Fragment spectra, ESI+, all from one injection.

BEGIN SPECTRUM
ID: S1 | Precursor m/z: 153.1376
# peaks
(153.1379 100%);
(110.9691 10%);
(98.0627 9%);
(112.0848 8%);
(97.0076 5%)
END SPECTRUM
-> Tentative composition C9H17N2+. A better scan would help confirm this. It comes off at 10.9 min.

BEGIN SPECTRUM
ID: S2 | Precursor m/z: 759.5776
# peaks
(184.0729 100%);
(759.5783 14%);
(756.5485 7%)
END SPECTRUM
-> Probably PC 34:2, C42H80NO8P, as [M+H]+. What was isolated is the M+1 isotope of that ion. It comes off at 10.9 min.

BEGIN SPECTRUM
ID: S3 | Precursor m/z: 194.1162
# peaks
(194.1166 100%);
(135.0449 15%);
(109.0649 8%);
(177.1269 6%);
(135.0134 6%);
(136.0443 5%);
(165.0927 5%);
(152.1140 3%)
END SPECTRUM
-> The ion is C11H16NO2+. A better scan would help confirm this. It comes off at 11.0 min.

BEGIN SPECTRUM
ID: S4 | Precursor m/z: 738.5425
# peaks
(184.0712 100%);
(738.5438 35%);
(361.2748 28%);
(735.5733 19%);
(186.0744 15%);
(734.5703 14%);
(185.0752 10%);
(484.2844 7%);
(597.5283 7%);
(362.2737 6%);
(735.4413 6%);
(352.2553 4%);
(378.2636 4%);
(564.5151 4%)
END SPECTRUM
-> Tentative composition C42H77NO7P+. It comes off at 11.0 min.
Peaks: 738.5438: C42H77NO7P+ precursor; 597.5283: C40H69O3+; 484.2844: C25H43NO6P+; 378.2636: C22H36NO4+; 361.2748: C23H37O3+; 184.0712: C5H15NO4P+

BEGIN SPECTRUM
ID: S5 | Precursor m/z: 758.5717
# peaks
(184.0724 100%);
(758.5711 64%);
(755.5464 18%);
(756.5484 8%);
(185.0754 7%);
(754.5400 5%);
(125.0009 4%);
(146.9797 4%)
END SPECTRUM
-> Tentatively the lipid PC 34:2 (C42H80NO8P, [M+H]+). It comes off at 11.0 min.
Peaks: 758.5711: C42H81NO8P+ precursor; 184.0724: C5H15NO4P+; 125.0009: C2H6O4P+

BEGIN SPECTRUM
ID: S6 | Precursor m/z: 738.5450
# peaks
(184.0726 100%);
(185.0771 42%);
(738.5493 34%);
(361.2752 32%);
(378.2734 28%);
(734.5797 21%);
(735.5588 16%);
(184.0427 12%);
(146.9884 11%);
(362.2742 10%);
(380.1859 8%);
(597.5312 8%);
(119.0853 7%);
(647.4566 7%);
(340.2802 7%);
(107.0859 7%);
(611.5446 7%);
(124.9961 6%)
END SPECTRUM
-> Tentative composition C42H77NO7P+. Class: Glycerophospholipids. It comes off at 11.0 min.
Peaks: 738.5493: C42H77NO7P+ precursor; 611.5446: C41H71O3+; 378.2734: C19H41NO4P+; 361.2752: C23H37O3+; 184.0726: C5H15NO4P+; 119.0853: C9H11+; 107.0859: C8H11+

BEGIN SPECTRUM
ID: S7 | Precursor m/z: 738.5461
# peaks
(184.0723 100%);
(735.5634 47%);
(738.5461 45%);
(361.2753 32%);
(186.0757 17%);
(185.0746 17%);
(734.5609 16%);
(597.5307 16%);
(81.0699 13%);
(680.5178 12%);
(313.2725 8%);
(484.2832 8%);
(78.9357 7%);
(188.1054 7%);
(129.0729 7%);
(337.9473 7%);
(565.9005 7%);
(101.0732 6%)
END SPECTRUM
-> Tentative composition C42H77NO7P+. It comes off at 11.1 min.
Peaks: 738.5461: C42H77NO7P+ precursor; 484.2832: C25H43NO6P+; 361.2753: C23H37O3+; 313.2725: C19H37O3+; 188.1054: C12H14NO+; 184.0723: C5H15NO4P+; 81.0699: C6H9+

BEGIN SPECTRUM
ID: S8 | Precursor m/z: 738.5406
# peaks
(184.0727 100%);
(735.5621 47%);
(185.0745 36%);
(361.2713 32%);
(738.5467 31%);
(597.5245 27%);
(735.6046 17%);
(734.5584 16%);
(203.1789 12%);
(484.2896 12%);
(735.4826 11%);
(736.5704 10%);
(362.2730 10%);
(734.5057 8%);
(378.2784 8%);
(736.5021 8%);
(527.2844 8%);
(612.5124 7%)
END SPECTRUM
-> Tentative composition C42H77NO7P+. It comes off at 11.1 min.
Peaks: 738.5467: C42H77NO7P+ precursor; 612.5124: C36H71NO4P+; 597.5245: C40H69O3+; 361.2713: C23H37O3+; 203.1789: C15H23+; 184.0727: C5H15NO4P+

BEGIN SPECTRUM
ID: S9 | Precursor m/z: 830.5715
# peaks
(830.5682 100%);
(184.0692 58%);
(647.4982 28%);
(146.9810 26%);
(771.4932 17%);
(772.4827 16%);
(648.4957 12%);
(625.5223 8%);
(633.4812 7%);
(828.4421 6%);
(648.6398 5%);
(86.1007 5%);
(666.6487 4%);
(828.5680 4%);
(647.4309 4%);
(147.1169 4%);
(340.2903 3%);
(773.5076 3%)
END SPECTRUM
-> Tentative composition C46H82NNaO8P+. A better scan would help confirm this. It comes off at 11.1 min.
Peaks: 830.5682: C46H82NNaO8P+ precursor; 773.5076: C43H75NaO8P+ loss of C3H7N; 772.4827: C42H72NNaO8P+ loss of C4H10; 771.4932: C43H73NaO8P+ loss of C3H9N; 147.1169: C11H15+; 146.9810: C2H5NaO4P+

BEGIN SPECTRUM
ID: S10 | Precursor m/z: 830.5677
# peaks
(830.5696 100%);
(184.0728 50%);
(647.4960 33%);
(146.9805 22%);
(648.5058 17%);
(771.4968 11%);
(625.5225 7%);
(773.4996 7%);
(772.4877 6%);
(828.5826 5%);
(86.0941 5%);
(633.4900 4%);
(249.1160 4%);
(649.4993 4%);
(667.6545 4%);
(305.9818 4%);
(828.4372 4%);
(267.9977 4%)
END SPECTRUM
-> The ion is C46H82NNaO8P+. A better scan would help confirm this. It comes off at 11.1 min.
Peaks: 830.5696: C46H82NNaO8P+ precursor; 772.4877: C42H72NNaO8P+ loss of C4H10; 771.4968: C43H73NaO8P+ loss of C3H9N; 146.9805: C2H5NaO4P+

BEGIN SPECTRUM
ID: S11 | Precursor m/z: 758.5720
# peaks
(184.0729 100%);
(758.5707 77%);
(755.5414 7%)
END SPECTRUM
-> Tentatively the lipid PC 34:2 (C42H80NO8P, [M+H]+). It comes off at 11.1 min.
Peaks: 758.5707: C42H81NO8P+ precursor; 184.0729: C5H15NO4P+

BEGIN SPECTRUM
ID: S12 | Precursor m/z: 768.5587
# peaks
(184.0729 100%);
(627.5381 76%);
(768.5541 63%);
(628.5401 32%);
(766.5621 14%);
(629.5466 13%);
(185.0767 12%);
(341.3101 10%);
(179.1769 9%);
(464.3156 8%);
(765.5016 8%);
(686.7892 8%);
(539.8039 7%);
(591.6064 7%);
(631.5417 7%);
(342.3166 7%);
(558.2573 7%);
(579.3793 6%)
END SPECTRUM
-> Tentative composition C43H79NO8P+. It comes off at 11.2 min.
Peaks: 768.5541: C43H79NO8P+ precursor; 631.5417: C37H76O5P+; 627.5381: C41H71O4+; 591.6064: C40H79O2+; 579.3793: C33H56O6P+; 464.3156: C23H47NO6P+; 342.3166: C24H40N+; 184.0729: C5H15NO4P+

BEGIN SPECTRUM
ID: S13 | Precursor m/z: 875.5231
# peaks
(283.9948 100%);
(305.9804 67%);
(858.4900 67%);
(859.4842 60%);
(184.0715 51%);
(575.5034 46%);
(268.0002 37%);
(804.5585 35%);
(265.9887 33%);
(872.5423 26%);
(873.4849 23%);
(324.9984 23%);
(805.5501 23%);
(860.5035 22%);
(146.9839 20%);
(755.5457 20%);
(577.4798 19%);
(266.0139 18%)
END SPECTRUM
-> Neutral losses: NH3 to 858.4900. No formula scored well. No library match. It comes off at 11.2 min.

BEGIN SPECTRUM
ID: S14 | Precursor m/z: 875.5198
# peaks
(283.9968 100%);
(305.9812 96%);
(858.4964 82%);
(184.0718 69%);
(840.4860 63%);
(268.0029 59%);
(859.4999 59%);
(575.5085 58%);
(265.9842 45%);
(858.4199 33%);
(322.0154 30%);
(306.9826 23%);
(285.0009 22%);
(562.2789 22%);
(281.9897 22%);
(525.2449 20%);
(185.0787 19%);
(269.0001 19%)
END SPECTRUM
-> Neutral losses: NH3 to 858.4964, H2O + NH3 to 840.4860. No formula scored well. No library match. It comes off at 11.3 min.

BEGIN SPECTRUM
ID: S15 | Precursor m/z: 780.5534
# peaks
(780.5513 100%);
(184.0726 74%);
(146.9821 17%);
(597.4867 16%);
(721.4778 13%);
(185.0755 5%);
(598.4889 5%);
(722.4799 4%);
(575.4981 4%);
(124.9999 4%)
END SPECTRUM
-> Tentative composition C42H80NNaO8P+. It comes off at 11.3 min.
Peaks: 780.5513: C42H80NNaO8P+ precursor; 721.4778: C39H71NaO8P+ loss of C3H9N; 146.9821: C2H5NaO4P+

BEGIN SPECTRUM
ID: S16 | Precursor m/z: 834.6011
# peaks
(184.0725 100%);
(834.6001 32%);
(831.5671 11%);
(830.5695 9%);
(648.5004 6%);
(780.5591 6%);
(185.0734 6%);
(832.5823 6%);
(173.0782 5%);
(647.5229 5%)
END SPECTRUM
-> Probably PC 40:6, C48H84NO8P, as [M+H]+. It comes off at 11.3 min.
Peaks: 834.6001: C48H85NO8P+ precursor; 780.5591: C44H79NO8P+ loss of C4H6; 648.5004: C35H71NO7P+; 184.0725: C5H15NO4P+

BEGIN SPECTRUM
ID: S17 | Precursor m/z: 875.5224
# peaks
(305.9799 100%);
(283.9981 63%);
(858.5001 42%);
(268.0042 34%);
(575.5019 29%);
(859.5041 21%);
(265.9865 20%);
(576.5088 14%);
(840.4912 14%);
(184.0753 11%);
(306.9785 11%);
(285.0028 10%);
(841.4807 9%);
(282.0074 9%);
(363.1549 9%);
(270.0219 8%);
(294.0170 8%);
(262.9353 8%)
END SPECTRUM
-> Neutral losses: NH3 to 858.5001, H2O + NH3 to 840.4912. No formula scored well. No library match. It comes off at 11.3 min.

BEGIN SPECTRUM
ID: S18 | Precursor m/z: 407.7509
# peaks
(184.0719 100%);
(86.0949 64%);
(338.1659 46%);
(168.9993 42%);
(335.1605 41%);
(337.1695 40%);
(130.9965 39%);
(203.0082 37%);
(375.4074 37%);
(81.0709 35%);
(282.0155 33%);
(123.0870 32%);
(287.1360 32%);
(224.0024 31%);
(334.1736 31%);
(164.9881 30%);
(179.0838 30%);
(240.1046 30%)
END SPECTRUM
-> No formula scored well. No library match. It comes off at 11.3 min.

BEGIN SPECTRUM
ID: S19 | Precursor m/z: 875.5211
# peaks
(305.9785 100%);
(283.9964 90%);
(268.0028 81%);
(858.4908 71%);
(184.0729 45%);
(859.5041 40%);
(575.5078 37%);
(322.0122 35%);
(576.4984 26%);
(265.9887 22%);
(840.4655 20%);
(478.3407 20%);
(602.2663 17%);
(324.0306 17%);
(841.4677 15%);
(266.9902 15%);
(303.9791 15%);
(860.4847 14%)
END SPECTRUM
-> Neutral losses: NH3 to 858.4908. No formula scored well. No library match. It comes off at 11.4 min.

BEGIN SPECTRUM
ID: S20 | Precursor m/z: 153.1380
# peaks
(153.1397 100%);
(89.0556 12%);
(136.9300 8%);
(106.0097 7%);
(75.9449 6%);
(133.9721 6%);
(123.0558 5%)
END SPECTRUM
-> Tentative composition C9H17N2+. A better scan would help confirm this. It comes off at 11.4 min.

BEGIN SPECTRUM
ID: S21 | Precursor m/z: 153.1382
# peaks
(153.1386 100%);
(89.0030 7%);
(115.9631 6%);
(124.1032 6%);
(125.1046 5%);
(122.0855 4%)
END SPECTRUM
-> The ion is C9H17N2+. A better scan would help confirm this. It comes off at 11.4 min.

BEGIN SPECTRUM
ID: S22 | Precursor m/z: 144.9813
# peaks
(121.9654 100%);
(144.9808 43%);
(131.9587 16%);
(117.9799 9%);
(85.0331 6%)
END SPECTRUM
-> Reads as inorganic or metal-containing ion. It comes off at 11.4 min.

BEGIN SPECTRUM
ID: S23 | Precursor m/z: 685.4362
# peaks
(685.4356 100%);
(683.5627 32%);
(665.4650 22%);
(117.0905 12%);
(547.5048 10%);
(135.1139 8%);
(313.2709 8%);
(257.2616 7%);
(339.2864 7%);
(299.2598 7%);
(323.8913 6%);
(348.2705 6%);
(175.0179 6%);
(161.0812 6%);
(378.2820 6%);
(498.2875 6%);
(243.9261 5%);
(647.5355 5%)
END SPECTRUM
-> The ion is C42H63NaO4P+. Another ion of the same compound would help confirm this. It comes off at 11.4 min.

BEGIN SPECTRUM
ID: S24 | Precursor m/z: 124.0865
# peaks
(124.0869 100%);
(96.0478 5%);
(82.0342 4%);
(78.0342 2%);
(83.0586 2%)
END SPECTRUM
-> Tentative composition C6H10N3+. A better scan would help confirm this. It comes off at 11.4 min.

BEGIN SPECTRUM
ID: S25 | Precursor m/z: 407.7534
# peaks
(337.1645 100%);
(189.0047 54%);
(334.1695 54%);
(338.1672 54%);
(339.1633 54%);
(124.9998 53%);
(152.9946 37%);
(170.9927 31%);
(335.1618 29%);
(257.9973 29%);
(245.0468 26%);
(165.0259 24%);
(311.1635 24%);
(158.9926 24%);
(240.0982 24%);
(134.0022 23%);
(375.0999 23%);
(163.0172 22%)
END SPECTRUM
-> No formula scored well. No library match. It comes off at 11.4 min.

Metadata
Instrument: maXis
Run details: run type: blank
Title: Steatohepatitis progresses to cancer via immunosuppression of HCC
